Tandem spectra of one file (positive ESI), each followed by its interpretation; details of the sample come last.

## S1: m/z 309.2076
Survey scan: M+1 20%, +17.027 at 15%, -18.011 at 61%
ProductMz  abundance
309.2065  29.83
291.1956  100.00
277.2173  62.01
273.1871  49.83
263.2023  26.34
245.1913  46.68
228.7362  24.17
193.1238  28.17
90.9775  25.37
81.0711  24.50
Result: Composition C18H29O4+; not identified further. It comes off at 3.2 min. CE 25.
Assigned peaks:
81.0711 = C6H9+
193.1238 = C12H17O2+ (loss of C6H12O2)
245.1913 = C17H25O+ (loss of CH2O2 + H2O)
263.2023 = C17H27O2+ (loss of CH2O2)
273.1871 = C18H25O2+ (loss of 2 H2O)
309.2065 = C18H29O4+ precursor

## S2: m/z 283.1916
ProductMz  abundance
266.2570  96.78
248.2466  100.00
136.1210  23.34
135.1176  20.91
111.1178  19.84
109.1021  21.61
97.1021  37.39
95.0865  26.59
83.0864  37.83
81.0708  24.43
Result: Tentative composition C16H27O4+. The call may need more than this one scan. The spectrum may be mixed. It comes off at 3.2 min. CE 25.

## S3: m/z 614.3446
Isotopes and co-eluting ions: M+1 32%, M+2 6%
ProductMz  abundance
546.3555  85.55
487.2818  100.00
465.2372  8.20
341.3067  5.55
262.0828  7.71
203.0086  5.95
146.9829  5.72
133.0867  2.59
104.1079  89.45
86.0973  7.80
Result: Low-mass fragments fit 104.1079 C5H14NO+, 86.0973 C5H12N+. No confident formula. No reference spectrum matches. It comes off at 3.0 min. CE 25.

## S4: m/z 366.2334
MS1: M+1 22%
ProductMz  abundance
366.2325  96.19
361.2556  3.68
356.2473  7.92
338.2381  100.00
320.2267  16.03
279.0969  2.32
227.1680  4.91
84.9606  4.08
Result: Tentative formulas, best first: C19H33N3O2P+ (score 0.28, explains 66%). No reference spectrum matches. It comes off at 3.1 min. CE 25.

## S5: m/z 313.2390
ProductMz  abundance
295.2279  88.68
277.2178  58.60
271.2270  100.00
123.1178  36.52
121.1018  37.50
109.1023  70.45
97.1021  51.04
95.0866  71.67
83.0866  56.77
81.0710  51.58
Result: Composition C18H33O4+; not identified further. The spectrum may be mixed. It comes off at 3.2 min. CE 25.
Assigned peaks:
81.0710 = C6H9+
83.0866 = C6H11+
95.0866 = C7H11+
97.1021 = C7H13+
109.1023 = C8H13+
121.1018 = C9H13+ (loss of C9H20O4)
123.1178 = C9H15+ (loss of C9H18O4)
277.2178 = C18H29O2+ (loss of 2 H2O)

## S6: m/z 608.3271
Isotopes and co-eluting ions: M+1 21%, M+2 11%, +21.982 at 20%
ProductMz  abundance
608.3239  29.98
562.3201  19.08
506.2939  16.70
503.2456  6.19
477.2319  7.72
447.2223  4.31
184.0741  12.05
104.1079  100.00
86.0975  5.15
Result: Low-mass fragments fit 104.1079 C5H14NO+, 86.0975 C5H12N+. No confident formula. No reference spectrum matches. It comes off at 3.0 min. CE 25.

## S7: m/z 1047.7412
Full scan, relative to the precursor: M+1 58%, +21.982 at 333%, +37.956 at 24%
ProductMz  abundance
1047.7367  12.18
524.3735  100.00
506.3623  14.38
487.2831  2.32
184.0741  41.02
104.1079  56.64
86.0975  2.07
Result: Composition C52H109N2O14P2+; not identified further. Class: Glycerophospholipids. It comes off at 2.9 min. CE 25.
Assigned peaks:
104.1079 = C5H14NO+
184.0741 = C5H15NO4P+
1047.7367 = C52H109N2O14P2+ precursor

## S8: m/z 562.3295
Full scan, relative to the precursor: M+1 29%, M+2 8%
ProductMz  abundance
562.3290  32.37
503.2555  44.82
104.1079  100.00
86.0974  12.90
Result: Tentatively the lipid LPC 18:0 (C26H54NO7P, [M+K]+). It comes off at 2.9 min. CE 25.
Assigned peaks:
86.0974 = C5H12N+
104.1079 = C5H14NO+
503.2555 = C23H45KO7P+ (loss of C3H9N)
562.3290 = C26H54KNO7P+ precursor

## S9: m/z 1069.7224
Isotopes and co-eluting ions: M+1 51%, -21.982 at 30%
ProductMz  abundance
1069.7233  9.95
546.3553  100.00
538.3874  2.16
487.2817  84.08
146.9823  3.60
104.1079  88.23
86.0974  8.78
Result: Composition C52H108N2NaO14P2+; not identified further. It comes off at 2.9 min. CE 25.
Assigned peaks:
86.0974 = C5H12N+
104.1079 = C5H14NO+
1069.7233 = C52H108N2NaO14P2+ precursor

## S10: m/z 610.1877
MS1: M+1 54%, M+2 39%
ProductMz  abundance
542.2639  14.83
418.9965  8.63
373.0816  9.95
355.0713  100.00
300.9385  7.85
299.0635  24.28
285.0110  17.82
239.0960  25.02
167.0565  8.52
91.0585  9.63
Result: Reads as siloxane background ion. It comes off at 3.1 min. CE 25.

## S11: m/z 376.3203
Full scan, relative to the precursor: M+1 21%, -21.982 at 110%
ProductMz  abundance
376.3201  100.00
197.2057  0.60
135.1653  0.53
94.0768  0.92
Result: Composition C22H43NNaO2+; not identified further. Another ion of the same compound would help confirm this. It comes off at 3.0 min. CE 25.

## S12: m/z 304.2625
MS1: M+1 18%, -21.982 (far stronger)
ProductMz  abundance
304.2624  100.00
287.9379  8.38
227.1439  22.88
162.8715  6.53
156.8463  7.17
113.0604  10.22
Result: Composition C18H35NNaO+; not identified further. Another ion of the same compound would help confirm this. It comes off at 3.1 min. CE 25.

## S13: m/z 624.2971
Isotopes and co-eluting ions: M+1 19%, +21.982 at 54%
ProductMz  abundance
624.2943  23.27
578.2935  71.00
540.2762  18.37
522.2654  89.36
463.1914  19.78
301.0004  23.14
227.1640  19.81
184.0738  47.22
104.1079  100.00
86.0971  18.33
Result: Mass differences fit CH2O2 to 578.2935. Low-mass fragments fit 104.1079 C5H14NO+, 86.0971 C5H12N+. No confident formula. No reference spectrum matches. It comes off at 2.9 min. CE 25.

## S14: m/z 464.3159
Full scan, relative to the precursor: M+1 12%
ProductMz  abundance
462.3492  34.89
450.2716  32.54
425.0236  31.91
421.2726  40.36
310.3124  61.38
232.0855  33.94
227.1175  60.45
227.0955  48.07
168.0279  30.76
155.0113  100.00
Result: Tentative composition C23H47NO6P+. A better scan would help confirm this. It comes off at 3.1 min. CE 25.

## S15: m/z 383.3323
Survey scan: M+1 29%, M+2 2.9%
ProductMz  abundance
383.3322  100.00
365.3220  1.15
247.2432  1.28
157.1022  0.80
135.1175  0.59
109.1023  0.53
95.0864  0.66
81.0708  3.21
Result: [M+H]+ of C27H42O; best candidate, uncertain: 3,5-cholestadien-7-one, CC(C)CCCC(C)C1CCC2C3C(=O)C=C4C=CCCC4(C)C3CCC12C. It comes off at 3.1 min. CE 25.
Assigned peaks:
81.0708 = C6H9+
95.0864 = C7H11+
109.1023 = C8H13+
135.1175 = C10H15+
157.1022 = C12H13+
247.2432 = C18H31+ (loss of C9H12O)
365.3220 = C27H41+ (loss of H2O)
383.3322 = C27H43O+ precursor
Possible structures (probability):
51% 3,5-cholestadien-7-one, CC(C)CCCC(C)C1CCC2C3C(=O)C=C4C=CCCC4(C)C3CCC12C as [M+H]+
13% CC(C)CCCC(C)C1CCC2C3=CC=C4CC(=O)CCC4(C)C3CCC21C as [M+H]+
4% 7-Oxocholesterol, CC(C)CCCC(C)C1CCC2C3C(=O)C=C4CC(O)CCC4(C)C3CCC12C as [M+H-H2O]+
4% CC(C)CCCC(C)C1CCC2C3C(C=O)=C4C=CCCC4(C)C3CCC12C as [M+H]+
28% something else

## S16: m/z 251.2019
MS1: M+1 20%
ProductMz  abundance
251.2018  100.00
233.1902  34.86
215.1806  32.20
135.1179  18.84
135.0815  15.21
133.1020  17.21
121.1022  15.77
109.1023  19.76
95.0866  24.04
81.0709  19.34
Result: Composition C16H27O2+; not identified further. It comes off at 2.9 min. CE 25.
Assigned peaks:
81.0709 = C6H9+ (loss of C10H18O2)
95.0866 = C7H11+ (loss of C9H16O2)
109.1023 = C8H13+ (loss of C8H14O2)
121.1022 = C9H13+ (loss of C7H14O2)
133.1020 = C10H13+ (loss of C6H14O2)
135.0815 = C9H11O+ (loss of C7H16O)
135.1179 = C10H15+ (loss of C6H12O2)
215.1806 = C16H23+ (loss of 2 H2O)
251.2018 = C16H27O2+ precursor

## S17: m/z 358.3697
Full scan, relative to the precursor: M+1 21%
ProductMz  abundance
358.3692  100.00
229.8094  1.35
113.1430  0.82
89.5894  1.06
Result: Composition C22H48NO2+; not identified further. A better scan would help confirm this. It comes off at 2.8 min. CE 25.

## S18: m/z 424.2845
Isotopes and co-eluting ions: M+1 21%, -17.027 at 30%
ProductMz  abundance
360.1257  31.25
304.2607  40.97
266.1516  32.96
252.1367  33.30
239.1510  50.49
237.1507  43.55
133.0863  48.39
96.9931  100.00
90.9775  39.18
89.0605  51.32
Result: Low-mass fragments fit 89.0605 C4H9O2+. Tentative formulas, best first: C20H43NO6P+ (score 0.26, explains 35%). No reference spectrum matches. It comes off at 3.3 min. CE 25.

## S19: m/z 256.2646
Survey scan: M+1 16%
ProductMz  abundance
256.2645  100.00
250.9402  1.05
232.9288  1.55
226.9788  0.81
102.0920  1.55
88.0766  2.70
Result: C16H34NO+; most likely C16H33NO as [M+H]+. No structure assigned. It comes off at 3.0 min. CE 25.
Assigned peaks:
88.0766 = C4H10NO+ (loss of C12H24)
102.0920 = C5H12NO+ (loss of C11H22)
256.2645 = C16H34NO+ precursor
Possible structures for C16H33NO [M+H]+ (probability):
30% Palmitamide, CCCCCCCCCCCCCCCC(N)=O
70% something else

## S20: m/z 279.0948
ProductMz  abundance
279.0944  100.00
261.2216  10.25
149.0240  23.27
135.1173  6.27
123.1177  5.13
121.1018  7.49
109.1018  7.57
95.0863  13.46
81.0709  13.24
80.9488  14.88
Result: Low-mass fragments fit 95.0863 C7H11+, 81.0709 C6H9+. No confident formula. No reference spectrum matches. The spectrum may be mixed. It comes off at 3.3 min. CE 25.

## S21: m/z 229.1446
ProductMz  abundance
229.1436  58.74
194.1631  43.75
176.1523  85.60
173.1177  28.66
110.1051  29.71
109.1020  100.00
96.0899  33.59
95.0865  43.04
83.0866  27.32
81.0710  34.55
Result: Low-mass fragments fit 109.1020 C8H13+, 95.0865 C7H11+, 83.0866 C6H11+, 81.0710 C6H9+. No confident formula. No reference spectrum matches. The spectrum may be mixed. It comes off at 3.3 min. CE 25.

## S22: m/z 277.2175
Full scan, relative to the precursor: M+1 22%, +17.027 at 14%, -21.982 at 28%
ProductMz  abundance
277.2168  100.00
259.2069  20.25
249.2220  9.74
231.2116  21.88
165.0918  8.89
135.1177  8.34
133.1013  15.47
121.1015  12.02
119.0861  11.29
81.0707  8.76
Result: Composition C18H29O2+; not identified further. It comes off at 3.1 min. CE 25.
Assigned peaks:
81.0707 = C6H9+ (loss of C12H20O2)
119.0861 = C9H11+ (loss of C9H18O2)
121.1015 = C9H13+ (loss of C9H16O2)
133.1013 = C10H13+ (loss of C8H16O2)
135.1177 = C10H15+ (loss of C8H14O2)
165.0918 = C10H13O2+ (loss of C8H16)
259.2069 = C18H27O+ (loss of H2O)
277.2168 = C18H29O2+ precursor

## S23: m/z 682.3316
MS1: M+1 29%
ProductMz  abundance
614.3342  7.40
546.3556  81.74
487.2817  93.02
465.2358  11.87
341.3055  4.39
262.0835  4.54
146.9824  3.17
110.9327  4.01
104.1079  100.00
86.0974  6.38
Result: Low-mass fragments fit 104.1079 C5H14NO+, 86.0974 C5H12N+. No confident formula. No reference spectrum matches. It comes off at 2.9 min. CE 25.

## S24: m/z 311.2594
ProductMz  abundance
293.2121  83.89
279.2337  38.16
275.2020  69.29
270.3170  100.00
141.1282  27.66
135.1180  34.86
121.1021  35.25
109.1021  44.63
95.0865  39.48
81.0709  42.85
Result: Tentative composition C19H35O3+. The call may need more than this one scan. The spectrum may be mixed. It comes off at 3.2 min. CE 25.
Assigned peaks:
81.0709 = C6H9+
95.0865 = C7H11+
109.1021 = C8H13+
121.1021 = C9H13+ (loss of C10H22O3)
135.1180 = C10H15+ (loss of C9H20O3)
141.1282 = C9H17O+ (loss of C10H18O2)
279.2337 = C18H31O2+ (loss of CH4O)

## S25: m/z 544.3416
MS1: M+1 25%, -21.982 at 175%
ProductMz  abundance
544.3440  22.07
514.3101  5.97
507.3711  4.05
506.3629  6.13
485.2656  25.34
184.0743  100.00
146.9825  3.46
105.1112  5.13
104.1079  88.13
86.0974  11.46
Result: Likely the lipid LPC 20:4 (C28H50NO7P, [M+H]+). It comes off at 2.9 min. CE 25.
Assigned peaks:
86.0974 = C5H12N+
104.1079 = C5H14NO+
184.0743 = C5H15NO4P+
544.3440 = C28H51NO7P+ precursor

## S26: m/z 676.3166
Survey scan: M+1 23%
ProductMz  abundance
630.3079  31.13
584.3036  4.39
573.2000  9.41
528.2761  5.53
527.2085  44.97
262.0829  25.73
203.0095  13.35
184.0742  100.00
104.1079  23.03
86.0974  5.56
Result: Low-mass fragments fit 104.1079 C5H14NO+, 86.0974 C5H12N+. No confident formula. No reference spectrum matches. It comes off at 2.9 min. CE 25.

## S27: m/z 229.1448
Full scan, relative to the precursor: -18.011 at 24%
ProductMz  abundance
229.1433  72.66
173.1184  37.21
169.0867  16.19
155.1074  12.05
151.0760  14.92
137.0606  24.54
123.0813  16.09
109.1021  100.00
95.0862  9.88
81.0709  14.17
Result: Tentative formulas, best first: C12H21O4+ (score 0.72, explains 72%). If right, neutral C12H20O4, [M+H]+. Under C12H21O4+: fragment formulas: 173.1184 C9H17O3+, 169.0867 C9H13O3+, 155.1074 C9H15O2+, 151.0760 C9H11O2+, 123.0813 C8H11O+, 109.1021 C8H13+, 95.0862 C7H11+, 81.0709 C6H9+. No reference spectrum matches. It comes off at 3.0 min. CE 25.

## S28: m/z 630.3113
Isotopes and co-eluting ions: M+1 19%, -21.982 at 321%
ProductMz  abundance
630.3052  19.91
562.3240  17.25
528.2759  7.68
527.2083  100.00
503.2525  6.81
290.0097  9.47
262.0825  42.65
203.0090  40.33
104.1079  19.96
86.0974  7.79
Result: Low-mass fragments fit 104.1079 C5H14NO+, 86.0974 C5H12N+. No confident formula. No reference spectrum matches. It comes off at 2.9 min. CE 25.

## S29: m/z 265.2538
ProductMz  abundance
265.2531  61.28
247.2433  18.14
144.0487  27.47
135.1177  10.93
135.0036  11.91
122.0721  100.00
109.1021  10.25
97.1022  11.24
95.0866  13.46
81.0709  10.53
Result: Low-mass fragments fit 135.1177 C10H15+, 109.1021 C8H13+, 97.1022 C7H13+, 95.0866 C7H11+, 81.0709 C6H9+. No confident formula. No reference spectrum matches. The spectrum may be mixed. It comes off at 3.1 min. CE 25.

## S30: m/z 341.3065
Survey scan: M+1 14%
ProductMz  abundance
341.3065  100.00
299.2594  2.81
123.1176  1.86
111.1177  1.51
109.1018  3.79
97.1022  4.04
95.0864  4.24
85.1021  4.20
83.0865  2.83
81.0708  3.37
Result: Likely the lipid MG 18:0 (C21H42O4, [M+H-H2O]+). It comes off at 3.2 min. CE 25.
Assigned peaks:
81.0708 = C6H9+
83.0865 = C6H11+
85.1021 = C6H13+
95.0864 = C7H11+
97.1022 = C7H13+
109.1018 = C8H13+
111.1177 = C8H15+
123.1176 = C9H15+
299.2594 = C18H35O3+ (loss of C3H6)
341.3065 = C21H41O3+ precursor

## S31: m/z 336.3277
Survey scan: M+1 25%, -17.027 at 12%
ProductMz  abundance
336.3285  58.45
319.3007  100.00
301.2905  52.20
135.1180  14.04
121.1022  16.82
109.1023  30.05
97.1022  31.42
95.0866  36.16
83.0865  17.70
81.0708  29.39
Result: Composition C22H42NO+; not identified further. It comes off at 3.0 min. CE 25.
Assigned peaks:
81.0708 = C6H9+
83.0865 = C6H11+
95.0866 = C7H11+
97.1022 = C7H13+
109.1023 = C8H13+
121.1022 = C9H13+
135.1180 = C10H15+
301.2905 = C22H37+ (loss of H2O + NH3)
336.3285 = C22H42NO+ precursor

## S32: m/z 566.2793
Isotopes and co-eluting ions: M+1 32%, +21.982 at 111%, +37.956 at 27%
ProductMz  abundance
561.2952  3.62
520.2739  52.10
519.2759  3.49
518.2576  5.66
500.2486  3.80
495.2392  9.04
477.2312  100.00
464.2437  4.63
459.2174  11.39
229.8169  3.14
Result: No confident formula. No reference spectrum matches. It comes off at 3.1 min. CE 25.

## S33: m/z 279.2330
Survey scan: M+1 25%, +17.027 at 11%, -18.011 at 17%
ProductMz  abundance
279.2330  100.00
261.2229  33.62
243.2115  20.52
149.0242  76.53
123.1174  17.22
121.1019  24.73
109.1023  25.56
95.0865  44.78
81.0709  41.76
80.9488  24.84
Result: Composition C18H31O2+; not identified further. Class: Fatty Acyls. It comes off at 2.9 min. CE 25.
Assigned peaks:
81.0709 = C6H9+ (loss of C12H22O2)
95.0865 = C7H11+ (loss of C11H20O2)
109.1023 = C8H13+ (loss of C10H18O2)
121.1019 = C9H13+ (loss of C9H18O2)
123.1174 = C9H15+ (loss of C9H16O2)
261.2229 = C18H29O+ (loss of H2O)
279.2330 = C18H31O2+ precursor

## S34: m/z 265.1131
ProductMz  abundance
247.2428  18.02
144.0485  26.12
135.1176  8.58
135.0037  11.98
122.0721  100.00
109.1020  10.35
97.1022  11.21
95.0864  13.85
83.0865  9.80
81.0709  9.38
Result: Tentative composition C12H17N4OS+. The spectrum may be mixed. It comes off at 3.1 min. CE 25.
Assigned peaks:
81.0709 = C6H9+ (loss of C6H8N4OS)
83.0865 = C6H11+ (loss of C6H6N4OS)
95.0864 = C7H11+ (loss of C5H6N4OS)
97.1022 = C7H13+ (loss of C5H4N4OS)
109.1020 = C8H13+ (loss of C4H4N4OS)
122.0721 = C6H8N3+ (loss of C6H9NOS)
135.1176 = C10H15+ (loss of C2H2N4OS)
144.0485 = C6H10NOS+ (loss of C6H7N3)

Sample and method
Sample origin: Mus musculus
MS platform: Thermo Q Exactive Plus Orbitrap
Material: liver
Treatment: high-fat diet
Time: 16 weeks
Method: positive mode, reversed phase C18
Genotype: LBP overexpression knock-in (LBP KI/KI)
This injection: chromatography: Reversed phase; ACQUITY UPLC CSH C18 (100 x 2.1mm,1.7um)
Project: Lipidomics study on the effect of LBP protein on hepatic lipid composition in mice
